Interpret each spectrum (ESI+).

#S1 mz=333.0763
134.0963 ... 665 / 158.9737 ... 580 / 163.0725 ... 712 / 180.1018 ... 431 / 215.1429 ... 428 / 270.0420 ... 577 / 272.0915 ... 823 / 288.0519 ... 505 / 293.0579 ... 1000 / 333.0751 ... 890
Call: Low-mass fragments fit 134.0963 C9H12N+. RT 261 s.

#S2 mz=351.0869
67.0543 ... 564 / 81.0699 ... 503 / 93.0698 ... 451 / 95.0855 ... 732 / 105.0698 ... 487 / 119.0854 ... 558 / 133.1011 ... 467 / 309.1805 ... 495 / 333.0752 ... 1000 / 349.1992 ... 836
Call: Ion formula C20H15O6+; adduct and structure open. This scan alone may not settle the call. RT 263 s.

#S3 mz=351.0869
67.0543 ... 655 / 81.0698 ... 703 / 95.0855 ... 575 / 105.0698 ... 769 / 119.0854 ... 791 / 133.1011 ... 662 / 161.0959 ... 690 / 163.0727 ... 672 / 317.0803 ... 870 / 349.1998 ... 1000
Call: Ion formula C20H15O6+; adduct and structure open. This scan alone may not settle the call. RT 262 s.

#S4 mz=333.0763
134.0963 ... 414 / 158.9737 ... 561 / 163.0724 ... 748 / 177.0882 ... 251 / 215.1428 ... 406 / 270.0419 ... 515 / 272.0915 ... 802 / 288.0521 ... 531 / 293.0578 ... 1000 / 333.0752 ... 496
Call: Low-mass fragments fit 134.0963 C9H12N+. RT 261 s.

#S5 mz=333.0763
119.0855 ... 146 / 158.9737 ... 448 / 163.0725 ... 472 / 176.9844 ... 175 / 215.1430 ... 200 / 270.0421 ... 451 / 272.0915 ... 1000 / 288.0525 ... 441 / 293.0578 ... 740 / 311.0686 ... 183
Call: Likely metal adduct ion. Estimated probability 0.52. RT 260 s.

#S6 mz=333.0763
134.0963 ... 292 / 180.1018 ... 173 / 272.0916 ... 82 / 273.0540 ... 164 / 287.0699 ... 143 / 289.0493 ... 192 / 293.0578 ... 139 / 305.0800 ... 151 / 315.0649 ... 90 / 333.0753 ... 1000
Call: Mass differences fit H2O to 315.0649, CH2O2 to 287.0699, C2H4O2 to 273.0540. Low-mass fragments fit 134.0963 C9H12N+. RT 262 s.

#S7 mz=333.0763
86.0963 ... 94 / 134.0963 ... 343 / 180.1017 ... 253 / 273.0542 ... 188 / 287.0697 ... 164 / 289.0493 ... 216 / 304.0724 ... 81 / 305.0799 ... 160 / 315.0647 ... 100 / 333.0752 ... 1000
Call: Mass differences fit H2O to 315.0647, CH2O2 to 287.0697, C2H4O2 to 273.0542. Low-mass fragments fit 134.0963 C9H12N+, 86.0963 C5H12N+. Possible markers: 86.0963 (leucine or isoleucine immonium). Candidate ion formulas, none certain: C12H17N2O7S+ 0.15; C14H19Cl2N2O3+ 0.11. RT 262 s.

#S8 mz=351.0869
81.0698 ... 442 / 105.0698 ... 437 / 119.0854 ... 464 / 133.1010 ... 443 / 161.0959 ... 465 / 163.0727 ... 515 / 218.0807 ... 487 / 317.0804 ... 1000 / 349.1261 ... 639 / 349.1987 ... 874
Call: Best ion formula, uncertain: C20H15O6+. This scan alone may not settle the call. RT 260 s.

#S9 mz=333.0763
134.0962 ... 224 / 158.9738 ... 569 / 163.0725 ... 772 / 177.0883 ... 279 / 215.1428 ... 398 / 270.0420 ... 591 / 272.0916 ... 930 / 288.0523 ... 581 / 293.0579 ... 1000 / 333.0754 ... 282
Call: Ion formula C20H13O5+; adduct and structure open. This scan alone may not settle the call. Much of the strong signal is not assigned to this ion. RT 261 s.

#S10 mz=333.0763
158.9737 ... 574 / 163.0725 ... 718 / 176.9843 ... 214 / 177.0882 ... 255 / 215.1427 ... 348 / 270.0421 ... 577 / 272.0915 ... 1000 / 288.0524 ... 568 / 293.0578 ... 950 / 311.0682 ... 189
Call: Ion formula C20H13O5+; adduct and structure open. This scan alone may not settle the call. Much of the strong signal is not assigned to this ion. RT 261 s.

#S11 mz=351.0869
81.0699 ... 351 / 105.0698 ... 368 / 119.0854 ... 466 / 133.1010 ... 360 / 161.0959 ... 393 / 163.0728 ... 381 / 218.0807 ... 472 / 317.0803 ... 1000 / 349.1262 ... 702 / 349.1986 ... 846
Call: Best ion formula, uncertain: C20H15O6+. This scan alone may not settle the call. RT 260 s.

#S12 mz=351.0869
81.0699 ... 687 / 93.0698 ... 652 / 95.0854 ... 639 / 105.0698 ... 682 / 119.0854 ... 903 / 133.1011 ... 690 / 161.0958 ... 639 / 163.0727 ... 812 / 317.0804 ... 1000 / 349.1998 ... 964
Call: Ion formula C20H15O6+; adduct and structure open. This scan alone may not settle the call. RT 261 s.

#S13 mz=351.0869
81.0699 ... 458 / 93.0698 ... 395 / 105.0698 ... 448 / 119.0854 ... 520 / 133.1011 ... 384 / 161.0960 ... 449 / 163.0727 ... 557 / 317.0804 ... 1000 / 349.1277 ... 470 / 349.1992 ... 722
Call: Ion formula C20H15O6+; adduct and structure open. This scan alone may not settle the call. RT 261 s.

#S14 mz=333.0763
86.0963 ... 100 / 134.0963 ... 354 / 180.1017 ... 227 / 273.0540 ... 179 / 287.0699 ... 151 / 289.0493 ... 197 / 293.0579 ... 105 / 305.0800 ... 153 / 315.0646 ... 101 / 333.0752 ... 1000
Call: Mass differences fit H2O to 315.0646, CO to 305.0800, CH2O2 to 287.0699, C2H4O2 to 273.0540. Low-mass fragments fit 134.0963 C9H12N+, 86.0963 C5H12N+. Possible markers: 86.0963 (leucine or isoleucine immonium). RT 262 s.

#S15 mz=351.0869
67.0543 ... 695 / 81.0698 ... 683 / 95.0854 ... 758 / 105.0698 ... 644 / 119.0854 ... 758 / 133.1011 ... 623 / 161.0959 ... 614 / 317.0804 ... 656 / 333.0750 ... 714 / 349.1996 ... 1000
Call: Ion formula C20H15O6+; adduct and structure open. This scan alone may not settle the call. RT 262 s.

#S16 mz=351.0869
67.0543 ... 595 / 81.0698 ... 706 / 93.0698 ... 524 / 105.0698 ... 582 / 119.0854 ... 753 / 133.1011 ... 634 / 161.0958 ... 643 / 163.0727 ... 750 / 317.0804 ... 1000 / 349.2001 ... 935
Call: Ion formula C20H15O6+; adduct and structure open. This scan alone may not settle the call. RT 261 s.

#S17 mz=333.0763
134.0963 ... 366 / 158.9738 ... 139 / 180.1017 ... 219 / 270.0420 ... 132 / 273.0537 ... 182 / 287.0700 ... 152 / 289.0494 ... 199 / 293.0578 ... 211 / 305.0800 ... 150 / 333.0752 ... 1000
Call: Mass differences fit CH2O2 to 287.0700. Low-mass fragments fit 134.0963 C9H12N+. RT 262 s.

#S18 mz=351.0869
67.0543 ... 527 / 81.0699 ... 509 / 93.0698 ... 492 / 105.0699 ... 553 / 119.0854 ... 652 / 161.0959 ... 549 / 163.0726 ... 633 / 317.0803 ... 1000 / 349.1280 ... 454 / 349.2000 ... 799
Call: Ion formula C20H15O6+; adduct and structure open. This scan alone may not settle the call. RT 261 s.

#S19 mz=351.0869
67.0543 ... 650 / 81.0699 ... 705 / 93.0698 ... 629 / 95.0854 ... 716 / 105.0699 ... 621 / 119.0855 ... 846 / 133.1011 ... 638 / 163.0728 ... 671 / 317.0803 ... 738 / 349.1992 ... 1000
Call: Ion formula C20H15O6+; adduct and structure open. This scan alone may not settle the call. RT 262 s.

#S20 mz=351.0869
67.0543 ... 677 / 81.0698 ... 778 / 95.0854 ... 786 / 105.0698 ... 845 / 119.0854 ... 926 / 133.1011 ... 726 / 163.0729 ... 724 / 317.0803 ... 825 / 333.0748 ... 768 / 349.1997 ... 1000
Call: Ion formula C20H15O6+; adduct and structure open. This scan alone may not settle the call. RT 262 s.

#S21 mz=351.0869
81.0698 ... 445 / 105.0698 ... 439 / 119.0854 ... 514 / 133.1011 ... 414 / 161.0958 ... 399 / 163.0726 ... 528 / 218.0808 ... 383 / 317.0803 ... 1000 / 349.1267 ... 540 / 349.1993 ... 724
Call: Best ion formula, uncertain: C20H15O6+. This scan alone may not settle the call. RT 261 s.

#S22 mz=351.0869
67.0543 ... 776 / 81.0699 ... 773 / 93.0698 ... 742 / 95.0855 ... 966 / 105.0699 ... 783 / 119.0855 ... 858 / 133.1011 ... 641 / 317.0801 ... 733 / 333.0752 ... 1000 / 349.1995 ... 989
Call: Ion formula C20H15O6+; adduct and structure open. This scan alone may not settle the call. RT 262 s.

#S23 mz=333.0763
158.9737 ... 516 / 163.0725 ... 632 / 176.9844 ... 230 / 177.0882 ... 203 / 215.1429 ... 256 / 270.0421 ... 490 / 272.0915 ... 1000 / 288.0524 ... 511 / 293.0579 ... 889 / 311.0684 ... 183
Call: Ion formula C20H13O5+; adduct and structure open. This scan alone may not settle the call. Much of the strong signal is not assigned to this ion. RT 260 s.

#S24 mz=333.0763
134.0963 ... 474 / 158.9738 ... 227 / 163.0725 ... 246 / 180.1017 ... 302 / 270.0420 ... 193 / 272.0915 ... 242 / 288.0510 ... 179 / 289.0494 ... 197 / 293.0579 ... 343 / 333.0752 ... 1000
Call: Low-mass fragments fit 134.0963 C9H12N+. RT 261 s.

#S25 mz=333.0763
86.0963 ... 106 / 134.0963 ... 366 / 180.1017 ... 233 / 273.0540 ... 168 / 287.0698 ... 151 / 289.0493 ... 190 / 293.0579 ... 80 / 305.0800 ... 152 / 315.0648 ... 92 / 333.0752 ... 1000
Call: Mass differences fit H2O to 315.0648, CH2O2 to 287.0698, C2H4O2 to 273.0540. Low-mass fragments fit 134.0963 C9H12N+, 86.0963 C5H12N+. Possible markers: 86.0963 (leucine or isoleucine immonium). Candidate ion formulas, none certain: C12H17N2O7S+ 0.12. RT 262 s.

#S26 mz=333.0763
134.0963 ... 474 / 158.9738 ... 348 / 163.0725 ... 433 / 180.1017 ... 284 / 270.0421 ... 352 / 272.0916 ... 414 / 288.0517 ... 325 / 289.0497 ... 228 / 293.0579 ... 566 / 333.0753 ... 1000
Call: Low-mass fragments fit 134.0963 C9H12N+. RT 261 s.

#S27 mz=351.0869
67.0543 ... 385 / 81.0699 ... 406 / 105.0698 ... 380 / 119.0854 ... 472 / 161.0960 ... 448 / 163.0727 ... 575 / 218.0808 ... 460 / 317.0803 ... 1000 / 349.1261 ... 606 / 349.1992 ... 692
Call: Best ion formula, uncertain: C20H15O6+. This scan alone may not settle the call. RT 261 s.

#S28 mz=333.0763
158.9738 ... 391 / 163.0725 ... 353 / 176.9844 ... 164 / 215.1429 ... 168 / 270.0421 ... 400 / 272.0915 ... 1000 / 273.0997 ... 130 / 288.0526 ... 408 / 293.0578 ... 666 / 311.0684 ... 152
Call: Likely metal adduct ion. Estimated probability 0.52. RT 260 s.

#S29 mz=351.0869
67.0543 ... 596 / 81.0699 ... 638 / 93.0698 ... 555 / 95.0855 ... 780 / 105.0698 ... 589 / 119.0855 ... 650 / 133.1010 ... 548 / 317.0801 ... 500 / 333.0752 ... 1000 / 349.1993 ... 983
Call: Ion formula C20H15O6+; adduct and structure open. This scan alone may not settle the call. RT 262 s.

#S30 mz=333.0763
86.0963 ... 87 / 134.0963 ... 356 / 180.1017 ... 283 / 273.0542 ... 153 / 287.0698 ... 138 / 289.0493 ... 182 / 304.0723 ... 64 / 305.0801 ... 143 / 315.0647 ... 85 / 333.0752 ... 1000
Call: Mass differences fit H2O to 315.0647, CO to 305.0801, CH2O2 to 287.0698, C2H4O2 to 273.0542. Low-mass fragments fit 134.0963 C9H12N+, 86.0963 C5H12N+. Possible markers: 86.0963 (leucine or isoleucine immonium). Candidate ion formulas, none certain: C12H17N2O7S+ 0.17. RT 263 s.

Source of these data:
Mass spectrometer: Q Exactive
Preparation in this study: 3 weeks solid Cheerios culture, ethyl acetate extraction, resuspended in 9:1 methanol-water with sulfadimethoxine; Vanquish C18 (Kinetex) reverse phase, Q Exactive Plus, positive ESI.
Run type: pooled QC
Method: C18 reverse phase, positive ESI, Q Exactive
Title: Chemical and Genetic Fungal Diversity
MassIVE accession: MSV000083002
